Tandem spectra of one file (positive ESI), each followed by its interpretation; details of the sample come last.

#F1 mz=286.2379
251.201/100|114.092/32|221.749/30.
Ion formula C16H32NO3+; adduct and structure open. A better scan would help confirm this. Retention time: 1394 s. Collision energy 25.

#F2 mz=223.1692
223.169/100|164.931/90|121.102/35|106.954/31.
Ion formula C14H23O2+; adduct and structure open. A better scan would help confirm this. Retention time: 1394 s. Collision energy 25.

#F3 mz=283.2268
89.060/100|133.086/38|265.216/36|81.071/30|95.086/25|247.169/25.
Likely formula C17H30O3 ([M+H]+, ion C17H31O3+). (p = 0.78) The spectrum may be mixed. Retention time: 1395 s. Collision energy 25.
Peak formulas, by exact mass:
  95.086 C7H11+
  81.071 C6H9+

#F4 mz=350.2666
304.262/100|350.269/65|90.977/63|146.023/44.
Best ion formula, uncertain: C19H37NNaO3+. A better scan would help confirm this. Retention time: 1395 s. Collision energy 25.

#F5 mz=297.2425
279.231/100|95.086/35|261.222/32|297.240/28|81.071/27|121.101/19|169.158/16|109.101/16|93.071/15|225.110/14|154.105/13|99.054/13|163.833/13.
Ion formula C18H33O3+; adduct and structure open. Retention time: 1396 s. Collision energy 25.

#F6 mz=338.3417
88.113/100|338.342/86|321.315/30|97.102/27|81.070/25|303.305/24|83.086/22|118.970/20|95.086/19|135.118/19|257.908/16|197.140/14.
Likely the lipid FA 22:1 amide (C22H43NO, [M+H]+). (p = 0.81). Retention time: 1396 s. Collision energy 25.
Peak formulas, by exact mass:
  338.342 precursor
  135.118 C10H15+
  97.102 C7H13+
  95.086 C7H11+
  88.113 C5H14N+
  83.086 C6H11+
  81.070 C6H9+

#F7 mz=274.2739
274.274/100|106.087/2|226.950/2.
Ion formula C16H36NO2+; adduct and structure open. A better scan would help confirm this. (p = 0.98). Retention time: 1396 s. Collision energy 25.
Peak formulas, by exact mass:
  274.274 precursor
  106.087 C4H12NO2+
Chance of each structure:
  Palmitic acid, CCCCCCCCCCCCCCCC(=O)O as [M+NH4]+, p=0.30
  Lauryldiethanolamine, CCCCCCCCCCCCN(CCO)CCO as [M+H]+, p=0.09
  not listed, p=0.61

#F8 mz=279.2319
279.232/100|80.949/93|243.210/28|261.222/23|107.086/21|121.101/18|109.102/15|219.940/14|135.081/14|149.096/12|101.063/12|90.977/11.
Best ion formula, uncertain: C18H31O2+. The spectrum may be mixed. Retention time: 1396 s. Collision energy 25.

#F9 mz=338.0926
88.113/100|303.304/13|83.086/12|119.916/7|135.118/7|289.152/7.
By mass alone: 135.118 C10H15+, 88.113 C5H14N+, 83.086 C6H11+. No confident formula. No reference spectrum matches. The spectrum may be mixed. Retention time: 1396 s. Collision energy 25.

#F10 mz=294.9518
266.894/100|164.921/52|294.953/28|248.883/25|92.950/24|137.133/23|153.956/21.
Reads as inorganic or metal-containing ion. (p = 0.80) The spectrum may be mixed. Retention time: 1397 s. Collision energy 25.

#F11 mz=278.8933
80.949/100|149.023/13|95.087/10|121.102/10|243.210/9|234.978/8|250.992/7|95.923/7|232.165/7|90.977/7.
Reads as inorganic or metal-containing ion. A better scan would help confirm this. (p = 0.78) The spectrum may be mixed. Retention time: 1397 s. Collision energy 25.

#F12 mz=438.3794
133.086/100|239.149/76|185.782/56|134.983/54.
Best ion formula, uncertain: C23H52NO6+. A better scan would help confirm this. Retention time: 1397 s. Collision energy 25.

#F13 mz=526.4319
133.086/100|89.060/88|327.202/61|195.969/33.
Best ion formula, uncertain: C27H60NO8+. Likely class: Organooxygen compounds. (p = 0.64). Retention time: 1397 s. Collision energy 25.
Peak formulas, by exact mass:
  327.202 C14H31O8+
Chance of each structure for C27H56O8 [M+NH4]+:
  CCCCCCCCCCCCCOCCOCCOCCOCCOCCOCCOCCO, p=0.12
  not listed, p=0.88

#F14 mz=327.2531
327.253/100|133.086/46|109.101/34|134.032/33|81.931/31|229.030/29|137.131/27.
Ion formula C19H35O4+; adduct and structure open. A better scan would help confirm this. Retention time: 1398 s. Collision energy 25.

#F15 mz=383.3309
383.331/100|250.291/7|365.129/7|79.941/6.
Best ion formula, uncertain: C27H43O+. A better scan would help confirm this. Retention time: 1398 s. Collision energy 25.

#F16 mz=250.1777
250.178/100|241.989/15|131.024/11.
Best ion formula, uncertain: C13H25NNaO2+. This ion alone may not settle the call. Retention time: 1398 s. Collision energy 25.

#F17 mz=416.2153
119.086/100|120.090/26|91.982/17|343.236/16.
Best ion formula, uncertain: C24H31O6+. What was isolated is the M+1 isotope of that ion. (p = 0.90). Retention time: 1399 s. Collision energy 25.

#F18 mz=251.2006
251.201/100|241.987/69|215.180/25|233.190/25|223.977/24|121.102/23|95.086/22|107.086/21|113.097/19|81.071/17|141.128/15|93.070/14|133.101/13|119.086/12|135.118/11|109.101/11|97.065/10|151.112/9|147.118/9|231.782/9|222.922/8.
Ion formula C16H27O2+; adduct and structure open. (p = 0.91). Retention time: 1399 s. Collision energy 25.
Peak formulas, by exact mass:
  251.201 precursor
  233.190 C16H25O+ loss of H2O
  215.180 C16H23+ loss of 2 H2O
  151.112 C10H15O+
  147.118 C11H15+
  141.128 C9H17O+
  135.118 C10H15+
  133.101 C10H13+
  121.102 C9H13+
  119.086 C9H11+
  113.097 C7H13O+
  109.101 C8H13+
  107.086 C8H11+
  97.065 C6H9O+
  95.086 C7H11+
  93.070 C7H9+
  81.071 C6H9+

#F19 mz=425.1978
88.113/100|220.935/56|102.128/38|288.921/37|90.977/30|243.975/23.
By mass alone: 102.128 C6H16N+, 88.113 C5H14N+. No confident formula. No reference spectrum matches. Retention time: 1399 s. Collision energy 25.

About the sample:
Species: Homo sapiens
Acquired on: Thermo Q Exactive Orbitrap
Run details: blank injection
Sample: method: positive ion mode; medium: DMEM with 10% fetal bovine serum; material: renal cancer cells; strain: RCC4; extract: methanol-chloroform lipid extraction; genotype: control shRNA (shNC)
Data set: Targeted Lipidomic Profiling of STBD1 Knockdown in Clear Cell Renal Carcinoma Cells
